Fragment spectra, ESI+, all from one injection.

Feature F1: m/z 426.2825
(95.049 : 1)
(153.091 : 1)
(194.115 : 6) = C9H17NNaO2+
(209.115 : 2)
(240.157 : 1)
(362.230 : 100)
(394.257 : 92) = C20H37NNaO5+ (loss of CH4O)
(426.283 : 58) = C21H41NNaO6+ precursor
Result: Tentative composition C21H41NNaO6+. Retention 8.9 min.

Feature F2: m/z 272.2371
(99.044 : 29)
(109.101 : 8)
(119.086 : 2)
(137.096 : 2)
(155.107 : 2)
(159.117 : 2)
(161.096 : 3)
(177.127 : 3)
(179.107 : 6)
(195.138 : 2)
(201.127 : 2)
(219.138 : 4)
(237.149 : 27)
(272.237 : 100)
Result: Low-mass fragments fit 159.117 C12H15+, 119.086 C9H11+, 109.101 C8H13+. Retention 8.3 min.

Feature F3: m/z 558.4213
(97.065 : 2)
(99.080 : 5) = C6H11O+
(101.096 : 4)
(115.075 : 13) = C6H11O2+
(117.091 : 100) = C6H13O2+
(159.138 : 1)
(173.117 : 1)
(175.133 : 44) = C9H19O3+
(233.175 : 16) = C12H25O4+
(251.185 : 2)
(291.217 : 4)
(309.228 : 2)
(367.269 : 1)
(541.393 : 3)
Result: [M+NH4]+ of C27H56O10; best candidate, uncertain: PPG (9), CC(O)COC(C)COC(C)COC(C)COC(C)COC(C)COC(C)COC(C)COC(C)CO. Class: Organooxygen compounds. Retention 8.6 min.
Possible structures for C27H56O10 [M+NH4]+ (probability): PPG (9), CC(O)COC(C)COC(C)COC(C)COC(C)COC(C)COC(C)COC(C)COC(C)CO, p=0.67 | other, p=0.33

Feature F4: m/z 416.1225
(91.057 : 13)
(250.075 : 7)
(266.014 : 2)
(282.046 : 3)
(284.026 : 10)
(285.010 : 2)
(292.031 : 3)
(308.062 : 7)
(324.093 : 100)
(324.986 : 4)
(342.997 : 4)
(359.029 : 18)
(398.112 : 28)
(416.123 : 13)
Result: Tentative formulas, best first: C14H26NO11S+ (73% of fragment height). Losses from the precursor: H2O to 398.112. Retention 9.0 min.

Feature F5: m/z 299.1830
(81.070 : 3) = C6H9+
(85.065 : 3) = C5H9O+
(93.070 : 3) = C7H9+
(95.085 : 4) = C7H11+
(107.086 : 2) = C8H11+
(109.101 : 4) = C8H13+
(119.086 : 2) = C9H11+
(121.101 : 2) = C9H13+
(154.123 : 5)
(155.126 : 4)
(172.133 : 4)
(173.137 : 4)
(179.107 : 3) = C11H15O2+
(299.183 : 100) = C14H28NaO5+ precursor
Result: Ion C14H28NaO5+, likely [M+Na]+ of C14H28O5; structure open. This ion alone may not settle the call. Retention 8.8 min.

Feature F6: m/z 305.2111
(85.065 : 26) = C5H9O+
(91.031 : 26)
(119.086 : 22) = C9H11+
(126.091 : 23)
(127.095 : 17)
(143.086 : 18) = C11H11+
(161.096 : 22) = C11H13O+
(171.117 : 18) = C13H15+
(227.179 : 28) = C17H23+ (loss of C2H6O3)
(229.159 : 16) = C16H21O+ (loss of C3H8O2)
(245.190 : 35) = C17H25O+ (loss of C2H4O2)
(269.190 : 40) = C19H25O+ (loss of 2 H2O)
(287.201 : 100) = C19H27O2+ (loss of H2O)
(305.210 : 28) = C19H29O3+ precursor
Result: Ion C19H29O3+, likely [M+H]+ of C19H28O3; structure open. Retention 8.5 min.

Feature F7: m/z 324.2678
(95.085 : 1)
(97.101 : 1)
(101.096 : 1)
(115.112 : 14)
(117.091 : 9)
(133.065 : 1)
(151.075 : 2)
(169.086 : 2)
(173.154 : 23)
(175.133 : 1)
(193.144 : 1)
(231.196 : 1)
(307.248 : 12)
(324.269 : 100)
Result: Low-mass fragments fit 117.091 C6H13O2+, 115.112 C7H15O+, 101.096 C6H13O+, 97.101 C7H13+, 95.085 C7H11+. Retention 9.2 min.

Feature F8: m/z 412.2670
(85.065 : 3)
(107.086 : 2)
(109.065 : 2)
(121.101 : 1)
(123.080 : 2)
(149.060 : 2)
(149.096 : 2)
(153.091 : 1)
(167.107 : 5) = C10H15O2+
(180.100 : 3)
(240.157 : 4) = C11H23NNaO3+
(348.215 : 100)
(380.241 : 76) = C19H35NNaO5+ (loss of CH4O)
(412.268 : 51) = C20H39NNaO6+ precursor
Result: Tentative composition C20H39NNaO6+. This ion alone may not settle the call. Retention 8.3 min.

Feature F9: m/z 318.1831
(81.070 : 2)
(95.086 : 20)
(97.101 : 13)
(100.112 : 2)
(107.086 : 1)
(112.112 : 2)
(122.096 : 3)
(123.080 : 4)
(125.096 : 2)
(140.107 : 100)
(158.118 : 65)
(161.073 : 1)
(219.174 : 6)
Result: Tentative formulas, best first: C15H29NO4P+ (100% of fragment height). Low-mass fragments fit 158.118 C8H16NO2+, 140.107 C8H14NO+, 97.101 C7H13+, 95.086 C7H11+. Retention 9.0 min.

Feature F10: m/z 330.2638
(85.028 : 25) = C4H5O2+
(95.049 : 54) = C6H7O+
(119.086 : 38) = C9H11+
(121.101 : 45) = C9H13+
(127.075 : 78) = C7H11O2+
(145.101 : 53) = C11H13+
(147.080 : 23) = C10H11O+
(161.096 : 39) = C11H13O+
(161.133 : 40) = C12H17+
(163.112 : 31) = C11H15O+
(185.133 : 56)
(203.143 : 100)
(221.154 : 96)
(253.180 : 43) = C15H25O3+ (loss of C3H11NO)
Result: Ion C18H36NO4+, likely [M+NH4]+ of C18H32O4; structure open. This scan alone may not settle the call. Retention 8.9 min.

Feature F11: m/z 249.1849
(107.086 : 17) = C8H11+
(133.101 : 19) = C10H13+
(147.117 : 21) = C11H15+
(161.042 : 28)
(163.148 : 21) = C12H19+ (loss of C4H6O2)
(175.058 : 53)
(185.133 : 27) = C14H17+ (loss of C2H8O2)
(189.073 : 53)
(189.164 : 26) = C14H21+ (loss of C2H4O2)
(203.089 : 14)
(203.179 : 23) = C15H23+ (loss of CH2O2)
(221.190 : 15) = C15H25O+ (loss of CO)
(231.174 : 19) = C16H23O+ (loss of H2O)
(249.185 : 100) = C16H25O2+ precursor
Result: The ion is C16H25O2+. Retention 9.2 min.

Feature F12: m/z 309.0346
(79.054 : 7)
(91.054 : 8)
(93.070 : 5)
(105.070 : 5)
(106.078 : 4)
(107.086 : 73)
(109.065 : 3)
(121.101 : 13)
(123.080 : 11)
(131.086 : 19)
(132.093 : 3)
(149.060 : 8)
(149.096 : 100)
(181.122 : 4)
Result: Tentative formulas, best first: C12H14BrN4O+ (87% of fragment height); C15H14ClO3S+ (94% of fragment height). Low-mass fragments fit 107.086 C8H11+, 93.070 C7H9+, 91.054 C7H7+, 79.054 C6H7+. Retention 8.8 min.

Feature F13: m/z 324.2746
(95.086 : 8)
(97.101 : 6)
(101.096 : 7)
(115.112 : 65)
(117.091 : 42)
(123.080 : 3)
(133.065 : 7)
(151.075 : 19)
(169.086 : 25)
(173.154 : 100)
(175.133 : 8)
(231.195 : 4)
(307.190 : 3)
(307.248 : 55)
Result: Losses from the precursor: NH3 to 307.248. Low-mass fragments fit 117.091 C6H13O2+, 115.112 C7H15O+, 101.096 C6H13O+, 97.101 C7H13+, 95.086 C7H11+. Retention 9.2 min.

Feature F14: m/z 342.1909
(95.049 : 8) = C6H7O+
(101.023 : 8) = C4H5O3+
(107.086 : 11) = C8H11+
(109.101 : 7) = C8H13+
(123.080 : 14) = C8H11O+
(149.060 : 9) = C9H9O2+
(149.096 : 13) = C10H13O+
(167.034 : 9) = C8H7O4+
(171.102 : 55) = C9H15O3+
(177.091 : 21) = C11H13O2+
(205.086 : 18)
(223.097 : 100) = C12H15O4+
(241.107 : 18) = C12H17O5+
(324.268 : 29)
Result: Ion C17H28NO6+, likely [M+NH4]+ of C17H24O6; structure open. Retention 9.0 min.

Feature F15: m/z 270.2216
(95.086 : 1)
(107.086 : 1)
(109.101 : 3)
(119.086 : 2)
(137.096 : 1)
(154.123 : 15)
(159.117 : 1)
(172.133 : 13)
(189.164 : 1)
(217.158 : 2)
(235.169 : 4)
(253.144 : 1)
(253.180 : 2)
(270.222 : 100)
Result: Low-mass fragments fit 159.117 C12H15+, 119.086 C9H11+, 109.101 C8H13+, 107.086 C8H11+, 95.086 C7H11+. Retention 8.4 min.

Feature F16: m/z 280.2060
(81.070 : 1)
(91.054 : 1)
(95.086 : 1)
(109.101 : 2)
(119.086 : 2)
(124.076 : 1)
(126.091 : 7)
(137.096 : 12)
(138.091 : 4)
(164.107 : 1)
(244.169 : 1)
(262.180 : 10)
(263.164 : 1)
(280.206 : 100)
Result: Tentative composition C20H26N+. This scan alone may not settle the call. Retention 8.4 min.

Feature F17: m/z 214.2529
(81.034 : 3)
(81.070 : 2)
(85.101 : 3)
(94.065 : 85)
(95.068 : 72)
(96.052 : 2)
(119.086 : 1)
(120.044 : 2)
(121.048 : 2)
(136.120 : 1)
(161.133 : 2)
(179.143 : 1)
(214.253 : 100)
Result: The ion is C14H32N+. Retention 8.4 min.

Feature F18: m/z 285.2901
(81.070 : 2)
(86.097 : 2)
(93.070 : 1)
(95.086 : 3)
(109.101 : 2)
(121.101 : 1)
(133.101 : 1)
(183.175 : 2)
(240.232 : 100) = C15H30NO+ (loss of C2H7N)
(285.290 : 52) = C17H37N2O+ precursor
Result: Likely N-[3-(Dimethylamino)propyl]dodecanamide, CCCCCCCCCCCC(=O)NCCCN(C)C or a close isomer (C17H36N2O, [M+H]+). Class: Fatty Acyls. Retention 8.4 min.
Possible structures for C17H36N2O [M+H]+ (probability): N-[3-(Dimethylamino)propyl]dodecanamide, CCCCCCCCCCCC(=O)NCCCN(C)C, p=0.88 | other, p=0.12

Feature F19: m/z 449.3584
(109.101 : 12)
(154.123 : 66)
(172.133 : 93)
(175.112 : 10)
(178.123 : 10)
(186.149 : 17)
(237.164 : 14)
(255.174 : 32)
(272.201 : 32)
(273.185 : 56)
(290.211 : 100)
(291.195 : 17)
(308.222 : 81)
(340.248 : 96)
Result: Low-mass fragments fit 172.133 C9H18NO2+, 154.123 C9H16NO+, 109.101 C8H13+. Retention 8.9 min.

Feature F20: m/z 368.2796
(81.070 : 27) = C6H9+
(95.049 : 34) = C6H7O+
(95.085 : 33) = C7H11+
(99.044 : 28) = C5H7O2+
(107.085 : 40) = C8H11+
(109.101 : 31) = C8H13+
(141.055 : 33) = C7H9O3+
(149.060 : 100) = C9H9O2+
(153.091 : 26) = C9H13O2+
(287.201 : 32) = C19H27O2+ (loss of C2H11NO2)
(315.196 : 42)
(333.170 : 30)
(333.207 : 49)
(350.247 : 28)
Result: Ion C21H38NO4+, likely [M+NH4]+ of C21H34O4; structure open. Retention 8.5 min.

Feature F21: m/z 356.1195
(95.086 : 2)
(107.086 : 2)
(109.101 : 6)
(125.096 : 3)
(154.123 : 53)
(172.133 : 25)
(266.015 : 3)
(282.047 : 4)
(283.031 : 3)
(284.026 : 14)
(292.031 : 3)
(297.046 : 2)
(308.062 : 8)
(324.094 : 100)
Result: Tentative formulas, best first: C16H23ClN3O2S+ (88% of fragment height); C13H26NO6S2+ (88% of fragment height). Losses from the precursor: CH4O to 324.094. Low-mass fragments fit 154.123 C9H16NO+, 109.101 C8H13+. Retention 8.7 min.

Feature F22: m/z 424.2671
(81.070 : 2)
(85.065 : 1)
(93.070 : 1)
(95.085 : 2)
(101.060 : 13) = C5H9O2+
(107.085 : 2)
(115.075 : 1)
(155.143 : 1)
(194.115 : 4) = C9H17NNaO2+
(221.115 : 2)
(238.142 : 1)
(239.126 : 3)
(392.241 : 100) = C20H35NNaO5+ (loss of CH4O)
(424.269 : 46) = C21H39NNaO6+ precursor
Result: Tentative composition C21H39NNaO6+. Retention 8.4 min.

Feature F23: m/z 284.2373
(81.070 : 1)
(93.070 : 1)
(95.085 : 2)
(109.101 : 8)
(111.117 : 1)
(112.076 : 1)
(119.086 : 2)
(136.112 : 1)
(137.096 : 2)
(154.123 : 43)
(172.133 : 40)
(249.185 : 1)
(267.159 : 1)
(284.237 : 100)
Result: Tentative composition C20H30N+. This spectrum alone may not be enough to confirm it. Retention 9.2 min.

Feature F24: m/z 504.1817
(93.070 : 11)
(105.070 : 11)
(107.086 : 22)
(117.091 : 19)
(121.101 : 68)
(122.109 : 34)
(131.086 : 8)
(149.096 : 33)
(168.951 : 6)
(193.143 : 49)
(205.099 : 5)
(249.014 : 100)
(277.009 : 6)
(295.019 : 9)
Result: Tentative formulas, best first: C22H35NO8PS+ (93% of fragment height). Low-mass fragments fit 149.096 C10H13O+, 131.086 C10H11+, 121.101 C9H13+, 117.091 C6H13O2+, 107.086 C8H11+, 105.070 C8H9+, 93.070 C7H9+. Retention 9.0 min.

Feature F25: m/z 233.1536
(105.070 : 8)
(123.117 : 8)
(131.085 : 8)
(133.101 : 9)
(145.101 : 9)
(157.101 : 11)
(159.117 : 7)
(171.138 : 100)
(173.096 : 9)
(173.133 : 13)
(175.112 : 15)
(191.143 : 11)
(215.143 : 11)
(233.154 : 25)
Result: The ion is C15H21O2+. Retention 8.7 min.

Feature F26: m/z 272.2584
(85.101 : 2) = C6H13+
(95.086 : 2) = C7H11+
(103.075 : 1) = C5H11O2+
(104.071 : 27) = C4H10NO2+
(105.034 : 2)
(109.101 : 2) = C8H13+
(133.101 : 1) = C10H13+
(181.123 : 1)
(195.138 : 2)
(219.175 : 1)
(231.251 : 3)
(237.185 : 4)
(254.212 : 1)
(272.260 : 100) = C16H34NO2+ precursor
Result: Ion C16H34NO2+, likely [M+H]+ of C16H33NO2; structure open. Retention 9.1 min.

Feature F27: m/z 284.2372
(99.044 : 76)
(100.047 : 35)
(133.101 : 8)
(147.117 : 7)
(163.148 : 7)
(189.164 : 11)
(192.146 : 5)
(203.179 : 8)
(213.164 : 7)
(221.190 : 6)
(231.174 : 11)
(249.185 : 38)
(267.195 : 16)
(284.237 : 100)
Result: Low-mass fragments fit 163.148 C12H19+, 147.117 C11H15+, 133.101 C10H13+. Retention 8.3 min.

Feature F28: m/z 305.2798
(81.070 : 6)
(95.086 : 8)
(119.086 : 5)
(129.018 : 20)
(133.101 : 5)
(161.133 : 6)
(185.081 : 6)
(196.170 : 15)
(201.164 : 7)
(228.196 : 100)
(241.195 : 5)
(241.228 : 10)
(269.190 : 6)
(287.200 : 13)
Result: Tentative formulas, best first: C16H37N2O3+ (56% of fragment height). Low-mass fragments fit 95.086 C7H11+, 81.070 C6H9+. Retention 8.7 min.

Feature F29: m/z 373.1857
(83.049 : 9) = C5H7O+
(101.060 : 10) = C5H9O2+
(111.044 : 26) = C6H7O2+
(113.060 : 2)
(115.087 : 4)
(127.075 : 3)
(129.055 : 15) = C6H9O3+
(147.065 : 5) = C6H11O4+
(155.070 : 50) = C8H11O3+
(173.081 : 100) = C8H13O4+
(183.102 : 4)
(227.128 : 6) = C12H19O4+
(245.138 : 5) = C12H21O5+
(373.187 : 25) = C18H29O8+ precursor
Result: Ion C18H29O8+, likely [M+H]+ of C18H28O8; structure open. Retention 8.8 min.
Possible structures for C18H28O8 [M+H]+ (probability): O=C1CCCCC(=O)OCCOC(=O)CCCCC(=O)OCCCCO1 (in silico), p=0.12 | O=C1CCCCC(=O)OCCCCOC(=O)CCC(=O)OCCCCO1 (in silico), p=0.03 | other, p=0.85

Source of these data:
Source given for the study: environmental samples
MS platform: Q Exactive
Study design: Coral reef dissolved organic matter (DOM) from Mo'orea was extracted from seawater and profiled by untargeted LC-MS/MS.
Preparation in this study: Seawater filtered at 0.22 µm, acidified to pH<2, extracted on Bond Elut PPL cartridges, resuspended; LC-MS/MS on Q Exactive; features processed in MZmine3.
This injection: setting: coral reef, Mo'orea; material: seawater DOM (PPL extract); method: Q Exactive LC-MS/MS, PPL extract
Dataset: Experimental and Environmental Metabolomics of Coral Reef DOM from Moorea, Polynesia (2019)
